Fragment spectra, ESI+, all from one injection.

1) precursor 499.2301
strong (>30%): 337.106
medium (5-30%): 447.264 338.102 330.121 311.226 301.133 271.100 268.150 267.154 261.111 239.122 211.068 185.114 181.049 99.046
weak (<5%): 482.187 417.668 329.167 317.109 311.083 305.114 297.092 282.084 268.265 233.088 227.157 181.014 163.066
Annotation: Tentative composition C26H36NaO8+. Another ion of the same compound would help confirm this. (p = 0.70). RT = 3.0 min.
Peak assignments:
  181.014 C8H5O5+
  181.049 C9H9O4+
  185.114 C8H18NaO3+
  297.092 C12H18NaO7+
  305.114 C18H18NaO3+
  337.106 C18H18NaO5+

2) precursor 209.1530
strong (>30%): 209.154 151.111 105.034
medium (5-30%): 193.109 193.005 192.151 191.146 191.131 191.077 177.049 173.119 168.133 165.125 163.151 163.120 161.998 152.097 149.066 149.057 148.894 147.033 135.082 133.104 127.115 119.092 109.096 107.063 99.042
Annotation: Ion formula C13H21O2+; adduct and structure open. RT = 3.0 min

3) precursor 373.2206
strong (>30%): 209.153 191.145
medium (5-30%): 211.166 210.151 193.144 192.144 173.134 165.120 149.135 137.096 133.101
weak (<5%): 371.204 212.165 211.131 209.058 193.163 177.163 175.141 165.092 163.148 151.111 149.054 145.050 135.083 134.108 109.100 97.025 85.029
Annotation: Tentative composition C19H33O7+. (p = 0.65). RT = 3.0 min.
Peak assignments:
  133.101 C10H13+
  137.096 C9H13O+
  173.134 C13H17+
  191.145 C13H19O+
  193.144 C9H21O4+
  209.153 C13H21O2+

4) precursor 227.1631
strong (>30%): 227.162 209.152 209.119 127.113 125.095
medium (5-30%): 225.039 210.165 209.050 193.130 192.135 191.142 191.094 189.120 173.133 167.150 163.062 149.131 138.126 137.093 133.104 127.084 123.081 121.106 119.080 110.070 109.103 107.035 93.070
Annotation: Tentative composition C13H23O3+. RT = 3.0 min

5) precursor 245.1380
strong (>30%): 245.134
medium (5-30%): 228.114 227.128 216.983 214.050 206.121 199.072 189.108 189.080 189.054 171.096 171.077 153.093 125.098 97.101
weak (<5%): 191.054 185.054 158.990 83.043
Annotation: Precursor loses NH3 to 228.114, H2O to 227.128. Fragments with one fitting formula: 125.098 C8H13O+, 97.101 C7H13+. RT = 3.0 min

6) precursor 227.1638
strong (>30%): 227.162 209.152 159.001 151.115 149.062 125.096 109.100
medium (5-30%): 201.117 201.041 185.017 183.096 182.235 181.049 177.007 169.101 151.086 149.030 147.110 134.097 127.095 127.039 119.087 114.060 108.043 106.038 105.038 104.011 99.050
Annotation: Tentative composition C13H23O3+. Much of the strong signal is not assigned to this ion. RT = 3.0 min

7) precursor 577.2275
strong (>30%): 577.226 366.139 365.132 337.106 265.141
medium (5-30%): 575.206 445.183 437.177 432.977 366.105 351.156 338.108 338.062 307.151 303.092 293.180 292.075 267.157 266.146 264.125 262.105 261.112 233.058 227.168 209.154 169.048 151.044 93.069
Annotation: Tentative composition C27H38NaO12+. Another ion of the same compound would help confirm this. (p = 0.62). RT = 3.0 min.
Peak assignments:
  303.092 C9H19O11+
  337.106 C18H18NaO5+
  351.156 C20H24NaO4+
  365.132 C20H22NaO5+
  445.183 C22H30NaO8+
  577.226 C27H38NaO12+ precursor

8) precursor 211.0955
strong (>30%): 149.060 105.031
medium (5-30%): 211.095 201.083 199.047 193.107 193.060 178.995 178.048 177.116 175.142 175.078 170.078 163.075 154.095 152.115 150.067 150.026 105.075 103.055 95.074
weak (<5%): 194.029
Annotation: Tentative composition C11H15O4+. (p = 0.64). RT = 3.1 min.
Peak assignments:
  103.055 C8H7+
  149.060 C9H9O2+ (C2H6O2 lost)
  163.075 C10H11O2+ (CH4O2 lost)
  211.095 C11H15O4+ precursor
Structure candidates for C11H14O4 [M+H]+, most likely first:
  2-(2-Hydroxyethoxy)ethyl benzoate, O=C(OCCOCCO)c1ccccc1: 0.36
  not listed: 0.64

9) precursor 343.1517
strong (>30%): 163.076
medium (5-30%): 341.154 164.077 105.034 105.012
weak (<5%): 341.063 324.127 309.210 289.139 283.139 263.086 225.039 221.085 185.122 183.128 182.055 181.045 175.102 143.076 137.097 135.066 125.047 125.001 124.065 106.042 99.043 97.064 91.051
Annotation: Tentatively Di(propylene glycol) dibenzoate, CC(COCC(C)OC(=O)c1ccccc1)OC(=O)c1ccccc1 (C20H22O5, [M+H]+). A better scan would help confirm this. (p = 0.50). RT = 3.1 min.
Peak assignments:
  105.034 C7H5O+
  163.076 C10H11O2+
Structure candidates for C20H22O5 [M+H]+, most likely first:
  Di(propylene glycol) dibenzoate, CC(COCC(C)OC(=O)c1ccccc1)OC(=O)c1ccccc1: 0.50
  2-(2-benzoyloxypropoxy)propyl benzoate, CC(COC(=O)c1ccccc1)OCC(C)OC(=O)c1ccccc1: 0.07
  3-(3-benzoyloxypropoxy)propyl benzoate, O=C(OCCCOCCCOC(=O)c1ccccc1)c1ccccc1: 0.05
  not listed: 0.38

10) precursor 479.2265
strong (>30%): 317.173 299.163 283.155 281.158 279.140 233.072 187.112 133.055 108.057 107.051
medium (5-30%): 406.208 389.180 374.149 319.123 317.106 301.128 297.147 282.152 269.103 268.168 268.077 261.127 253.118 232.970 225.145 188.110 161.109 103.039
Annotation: C25H35O9+; most likely C25H34O9 as [M+H]+. No structure assigned. A better scan would help confirm this. (p = 0.70). RT = 3.2 min.
Peak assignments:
  103.039 C4H7O3+
  187.112 C13H15O+
  261.127 C19H17O+
  269.103 C13H17O6+
  281.158 C12H25O7+
  283.155 C15H23O5+
  297.147 C19H21O3+
  299.163 C19H23O3+
  301.128 C14H21O7+
  317.173 C19H25O4+
  389.180 C18H29O9+ (C7H6 lost)
Structure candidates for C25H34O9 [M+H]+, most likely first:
  OCC1OC(OC(CCc2ccc(O)cc2)CC(O)CCc2ccc(O)cc2)C(O)C(O)C1O: 0.24
  OCC1OC(OC(CCc2ccc(O)cc2)C(O)CCCc2ccc(O)cc2)C(O)C(O)C1O: 0.06
  not listed: 0.70

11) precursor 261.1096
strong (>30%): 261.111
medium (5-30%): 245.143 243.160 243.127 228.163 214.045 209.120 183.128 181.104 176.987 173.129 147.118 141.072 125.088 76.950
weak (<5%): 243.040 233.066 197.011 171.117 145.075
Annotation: Tentative composition C13H18NaO4+. Another ion of the same compound would help confirm this. RT = 3.2 min

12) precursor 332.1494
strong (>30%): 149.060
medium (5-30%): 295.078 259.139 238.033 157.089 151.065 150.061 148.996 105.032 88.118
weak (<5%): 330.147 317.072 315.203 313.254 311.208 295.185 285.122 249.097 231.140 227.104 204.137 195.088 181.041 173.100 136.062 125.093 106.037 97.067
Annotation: Tentative composition C18H22NO5+. (p = 0.63). RT = 3.2 min.
Peak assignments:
  105.032 C7H5O+
  136.062 C4H10NO4+
  149.060 C9H9O2+

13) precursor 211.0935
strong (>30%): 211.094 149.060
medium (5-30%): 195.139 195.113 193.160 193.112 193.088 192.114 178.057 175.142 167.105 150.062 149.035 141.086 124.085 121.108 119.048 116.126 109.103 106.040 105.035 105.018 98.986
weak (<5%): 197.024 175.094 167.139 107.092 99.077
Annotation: Formula candidates: C11H15O4+ (score 0.11, explains 39%). RT = 3.2 min

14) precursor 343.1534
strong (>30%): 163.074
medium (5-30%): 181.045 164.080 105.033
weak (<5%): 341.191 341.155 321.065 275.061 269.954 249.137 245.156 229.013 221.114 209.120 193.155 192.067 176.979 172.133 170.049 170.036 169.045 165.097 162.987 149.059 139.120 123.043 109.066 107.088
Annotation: Tentatively Di(propylene glycol) dibenzoate, CC(COCC(C)OC(=O)c1ccccc1)OC(=O)c1ccccc1 or a related isomer (C20H22O5, [M+H]+). A better scan would help confirm this. (p = 0.69). RT = 3.2 min.
Peak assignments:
  105.033 C7H5O+
  163.074 C10H11O2+
Structure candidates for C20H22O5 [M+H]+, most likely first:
  Di(propylene glycol) dibenzoate, CC(COCC(C)OC(=O)c1ccccc1)OC(=O)c1ccccc1: 0.39
  2-(2-benzoyloxypropoxy)propyl benzoate, CC(COC(=O)c1ccccc1)OCC(C)OC(=O)c1ccccc1: 0.08
  3-(3-benzoyloxypropoxy)propyl benzoate, O=C(OCCCOCCCOC(=O)c1ccccc1)c1ccccc1: 0.08
  not listed: 0.45

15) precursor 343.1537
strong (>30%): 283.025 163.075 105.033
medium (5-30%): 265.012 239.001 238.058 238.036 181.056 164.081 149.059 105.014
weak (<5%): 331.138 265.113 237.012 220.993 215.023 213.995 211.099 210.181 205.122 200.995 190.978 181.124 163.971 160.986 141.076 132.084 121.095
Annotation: [M+H]+ of C20H22O5; probably Di(propylene glycol) dibenzoate, CC(COCC(C)OC(=O)c1ccccc1)OC(=O)c1ccccc1 or a near isomer. Likely class: Benzene and substituted derivatives. (p = 0.75). RT = 3.3 min.
Peak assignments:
  105.033 C7H5O+
  149.059 C9H9O2+
  163.075 C10H11O2+
  181.124 C11H17O2+
  205.122 C13H17O2+
Structure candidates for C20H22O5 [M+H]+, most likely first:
  Di(propylene glycol) dibenzoate, CC(COCC(C)OC(=O)c1ccccc1)OC(=O)c1ccccc1: 0.43
  3-(3-benzoyloxypropoxy)propyl benzoate, O=C(OCCCOCCCOC(=O)c1ccccc1)c1ccccc1: 0.08
  2-(2-benzoyloxypropoxy)propyl benzoate, CC(COC(=O)c1ccccc1)OCC(C)OC(=O)c1ccccc1: 0.07
  not listed: 0.42

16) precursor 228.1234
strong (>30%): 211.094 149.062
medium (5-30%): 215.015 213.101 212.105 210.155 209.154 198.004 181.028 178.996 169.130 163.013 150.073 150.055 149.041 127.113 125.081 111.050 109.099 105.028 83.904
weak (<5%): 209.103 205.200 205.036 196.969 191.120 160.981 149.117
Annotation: Ion formula C11H18NO4+; adduct and structure open. A better scan would help confirm this. Much of the strong signal is not assigned to this ion. RT = 3.3 min

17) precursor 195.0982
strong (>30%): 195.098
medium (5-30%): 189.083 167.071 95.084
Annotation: Ion formula C9H16NaO3+; adduct and structure open. Another ion of the same compound would help confirm this. RT = 3.3 min

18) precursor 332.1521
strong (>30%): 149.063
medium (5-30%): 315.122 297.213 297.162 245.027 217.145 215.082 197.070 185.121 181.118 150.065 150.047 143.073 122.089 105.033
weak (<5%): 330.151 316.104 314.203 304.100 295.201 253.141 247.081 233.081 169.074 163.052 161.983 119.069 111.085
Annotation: Ion formula C18H22NO5+; adduct and structure open. A better scan would help confirm this. Much of the strong signal is not assigned to this ion. RT = 3.4 min

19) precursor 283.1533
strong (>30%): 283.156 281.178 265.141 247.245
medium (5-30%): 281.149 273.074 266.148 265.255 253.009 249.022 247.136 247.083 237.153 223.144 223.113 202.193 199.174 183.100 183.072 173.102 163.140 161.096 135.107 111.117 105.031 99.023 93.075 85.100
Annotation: Tentative composition C15H23O5+. Much of the strong signal is not assigned to this ion. RT = 3.4 min

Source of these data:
Sample origin: Homo sapiens
MS platform: maXis
Extract: 80% methanol
Clinical group: deceased
Method: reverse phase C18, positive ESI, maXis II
Treatment: decomposition of donor body outdoors
Material: skin swab
Data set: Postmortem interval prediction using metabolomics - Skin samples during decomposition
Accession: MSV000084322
